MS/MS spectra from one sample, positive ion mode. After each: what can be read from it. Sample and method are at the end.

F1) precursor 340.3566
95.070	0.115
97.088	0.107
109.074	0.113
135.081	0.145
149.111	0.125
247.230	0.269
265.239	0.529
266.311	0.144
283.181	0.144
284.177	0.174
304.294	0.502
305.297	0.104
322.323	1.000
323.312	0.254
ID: Best ion formula, uncertain: C22H46NO+. RT 34.2 min.

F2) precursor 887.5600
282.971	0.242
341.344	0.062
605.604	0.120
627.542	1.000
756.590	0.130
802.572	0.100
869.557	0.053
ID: Best ion formula, uncertain: C47H84O13P+. A better scan would help confirm this. RT 35.5 min.

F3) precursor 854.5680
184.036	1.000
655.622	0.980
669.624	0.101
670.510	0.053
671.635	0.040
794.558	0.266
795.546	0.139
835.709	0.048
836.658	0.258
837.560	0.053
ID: Best ion formula, uncertain: C50H81NO8P+. RT 33.9 min.

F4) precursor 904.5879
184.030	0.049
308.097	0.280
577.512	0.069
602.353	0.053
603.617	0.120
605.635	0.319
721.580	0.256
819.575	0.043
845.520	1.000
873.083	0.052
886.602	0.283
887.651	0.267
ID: Best ion formula, uncertain: C47H87NO13P+. Estimated probability 0.58. RT 35.2 min.
Peaks: 845.520 C44H78O13P+ | 819.575 C44H84O11P+ | 721.580 C40H81O10+ | 308.097 C11H18NO9+

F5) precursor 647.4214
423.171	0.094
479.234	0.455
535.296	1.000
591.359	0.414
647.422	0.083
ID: Precursor loses C4H8 to 591.359. Ranked ion formulas (unconfirmed): C30H63O14+ (96% of fragment height). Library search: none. RT 34.0 min.

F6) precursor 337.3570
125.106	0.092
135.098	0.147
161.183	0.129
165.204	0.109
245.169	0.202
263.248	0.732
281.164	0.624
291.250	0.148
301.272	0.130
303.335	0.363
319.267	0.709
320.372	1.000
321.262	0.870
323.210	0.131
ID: Best ion formula, uncertain: C22H45N2+. Much of the strong signal is not assigned to this ion. RT 34.0 min.

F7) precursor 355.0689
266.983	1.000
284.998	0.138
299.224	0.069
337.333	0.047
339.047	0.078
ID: Likely siloxane background ion. A better scan would help confirm this. Estimated probability 0.93. RT 35.4 min.

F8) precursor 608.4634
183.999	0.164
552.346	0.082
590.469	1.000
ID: Best ion formula, uncertain: C32H67NO7P+. Much of the strong signal is not assigned to this ion. RT 33.5 min.

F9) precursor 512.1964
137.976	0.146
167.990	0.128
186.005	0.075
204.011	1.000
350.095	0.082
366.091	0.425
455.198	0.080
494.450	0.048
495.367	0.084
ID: [M+H-H2O]+ of C20H35NO15; a weak lead is globo-H, CC(=O)NC1C(O)OC(CO)C(O)C1OC1OC(CO)C(O)C(O)C1OC1OC(C)C(O)C(O)C1O or something close to it. A better scan would help confirm this. Estimated probability 0.52. RT 33.4 min.
Ranked candidates for C20H35NO15 [M+H-H2O]+: globo-H, CC(=O)NC1C(O)OC(CO)C(O)C1OC1OC(CO)C(O)C(O)C1OC1OC(C)C(O)C(O)C1O 28% | Glycan Le-X Trisaccharide, CC(=O)NC1C(O)OC(CO)C(OC2OC(CO)C(O)C(O)C2O)C1OC1OC(C)C(O)C(O)C1O 7% | Glycan Le-A Trisaccharide, CC(=O)NC1C(O)OC(CO)C(OC2OC(C)C(O)C(O)C2O)C1OC1OC(CO)C(O)C(O)C1O 5% | none of these 60%

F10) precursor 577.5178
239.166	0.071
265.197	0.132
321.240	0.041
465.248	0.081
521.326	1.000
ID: Best ion formula, uncertain: C37H69O4+. A better scan would help confirm this. Much of the strong signal is not assigned to this ion. RT 35.6 min.

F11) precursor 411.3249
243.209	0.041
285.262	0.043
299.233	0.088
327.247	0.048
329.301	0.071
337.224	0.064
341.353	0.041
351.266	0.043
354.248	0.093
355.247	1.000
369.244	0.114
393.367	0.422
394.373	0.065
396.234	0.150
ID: Best ion formula, uncertain: C28H43O2+. A better scan would help confirm this. RT 35.4 min.

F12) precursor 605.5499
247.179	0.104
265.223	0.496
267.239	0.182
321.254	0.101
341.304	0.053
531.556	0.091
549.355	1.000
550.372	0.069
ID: Best ion formula, uncertain: C39H73O4+. Much of the strong signal is not assigned to this ion. RT 33.5 min.

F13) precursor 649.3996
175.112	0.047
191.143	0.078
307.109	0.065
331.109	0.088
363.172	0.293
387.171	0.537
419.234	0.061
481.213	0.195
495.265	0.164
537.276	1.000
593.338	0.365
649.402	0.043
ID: Precursor loses C4H8 to 593.338. Ranked ion formulas (unconfirmed): C40H58O5P+ (95% of fragment height). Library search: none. RT 33.7 min.

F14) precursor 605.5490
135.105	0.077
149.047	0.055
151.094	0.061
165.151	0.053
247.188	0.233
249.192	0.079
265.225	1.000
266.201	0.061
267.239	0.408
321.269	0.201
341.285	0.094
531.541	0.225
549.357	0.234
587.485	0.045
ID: Best ion formula, uncertain: C39H73O4+. A better scan would help confirm this. RT 34.6 min.

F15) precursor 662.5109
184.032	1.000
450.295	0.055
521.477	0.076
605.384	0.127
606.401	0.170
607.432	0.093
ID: Best ion formula, uncertain: C36H73NO7P+. A better scan would help confirm this. Estimated probability 0.70. RT 34.9 min.

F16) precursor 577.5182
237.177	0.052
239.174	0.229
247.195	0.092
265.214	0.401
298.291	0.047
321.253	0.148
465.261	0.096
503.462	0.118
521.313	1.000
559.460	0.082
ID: Best ion formula, uncertain: C37H69O4+. A better scan would help confirm this. RT 34.2 min.

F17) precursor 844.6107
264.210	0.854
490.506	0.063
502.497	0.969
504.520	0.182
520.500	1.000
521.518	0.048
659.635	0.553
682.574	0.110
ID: Ion formula C46H86NO12+; adduct and structure open. A better scan would help confirm this. RT 33.7 min.

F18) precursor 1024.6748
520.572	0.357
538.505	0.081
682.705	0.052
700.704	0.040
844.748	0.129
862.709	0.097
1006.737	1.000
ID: Best ion formula, uncertain: C52H98NO18+. A better scan would help confirm this. Much of the strong signal is not assigned to this ion. RT 35.2 min.

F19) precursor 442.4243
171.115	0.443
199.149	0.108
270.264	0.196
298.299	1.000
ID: Ion formula C27H56NO3+; adduct and structure open. A better scan would help confirm this. Much of the strong signal is not assigned to this ion. RT 34.9 min.

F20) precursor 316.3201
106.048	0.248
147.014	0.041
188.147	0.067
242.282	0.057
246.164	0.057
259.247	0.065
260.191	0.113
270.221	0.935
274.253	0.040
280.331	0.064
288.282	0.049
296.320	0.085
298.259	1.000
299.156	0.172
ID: Best ion formula, uncertain: C19H42NO2+. RT 34.5 min.

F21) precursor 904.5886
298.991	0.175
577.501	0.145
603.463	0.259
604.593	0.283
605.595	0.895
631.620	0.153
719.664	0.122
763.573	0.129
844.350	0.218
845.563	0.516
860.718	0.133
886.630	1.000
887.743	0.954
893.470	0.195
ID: Best ion formula, uncertain: C47H87NO13P+. A better scan would help confirm this. RT 34.2 min.

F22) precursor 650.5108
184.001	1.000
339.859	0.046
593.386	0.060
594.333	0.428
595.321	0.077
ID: Best ion formula, uncertain: C35H73NO7P+. Estimated probability 0.68. RT 33.4 min.
Peaks: 184.001 C3H7NO6P+

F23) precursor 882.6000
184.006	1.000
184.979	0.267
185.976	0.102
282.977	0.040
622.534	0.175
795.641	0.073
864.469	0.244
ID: Tentatively the lipid PI 36:1 (C45H85O13P, [M+NH4]+). This ion alone may not settle the call. Estimated probability 0.60. RT 33.5 min.
Peaks: 622.534 C38H73NO3P+

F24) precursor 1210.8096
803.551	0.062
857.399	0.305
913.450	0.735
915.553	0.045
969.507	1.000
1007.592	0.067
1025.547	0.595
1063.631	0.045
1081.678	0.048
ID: Best ion formula, uncertain: C61H109N11NaO12+. A better scan would help confirm this. Much of the strong signal is not assigned to this ion. RT 34.4 min.

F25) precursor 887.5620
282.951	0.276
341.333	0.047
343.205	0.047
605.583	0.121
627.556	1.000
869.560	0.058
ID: C45H85NaO13P+; most likely C45H85O13P as [M+Na]+. No structure assigned. A better scan would help confirm this. Estimated probability 0.92. RT 34.2 min.
Peaks: 627.556 C38H75O6+ | 605.583 C38H78NaO3+ | 343.205 C25H27O+

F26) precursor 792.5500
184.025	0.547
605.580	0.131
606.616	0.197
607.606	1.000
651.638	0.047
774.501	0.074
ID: Best ion formula, uncertain: C45H79NO8P+. RT 34.4 min.
Peaks: 607.606 C43H77N+•

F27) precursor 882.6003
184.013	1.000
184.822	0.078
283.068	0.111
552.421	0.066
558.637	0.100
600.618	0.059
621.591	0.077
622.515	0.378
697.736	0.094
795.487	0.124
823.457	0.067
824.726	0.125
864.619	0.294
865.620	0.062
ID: Best ion formula, uncertain: C52H85NO8P+. Estimated probability 0.56. RT 34.6 min.
Peaks: 622.515 C34H73NO6P+ | 552.421 C39H54NO+

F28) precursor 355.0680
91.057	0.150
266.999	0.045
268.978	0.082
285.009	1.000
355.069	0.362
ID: Likely siloxane background ion. Estimated probability 0.95. RT 34.3 min.

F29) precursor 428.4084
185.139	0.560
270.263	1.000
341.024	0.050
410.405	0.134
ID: Best ion formula, uncertain: C26H54NO3+. A better scan would help confirm this. RT 33.6 min.

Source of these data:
Organism: Homo sapiens
Instrument: LTQ Orbitrap Velos
Preparation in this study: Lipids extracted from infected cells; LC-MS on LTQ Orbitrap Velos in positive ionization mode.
Strain: 2B4
Method: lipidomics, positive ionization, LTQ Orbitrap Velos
Treatment: icSARS-CoV delta ORF6 mutant infection
Dose: MOI 5
Time: 12 h post-infection
Material: cells
Title: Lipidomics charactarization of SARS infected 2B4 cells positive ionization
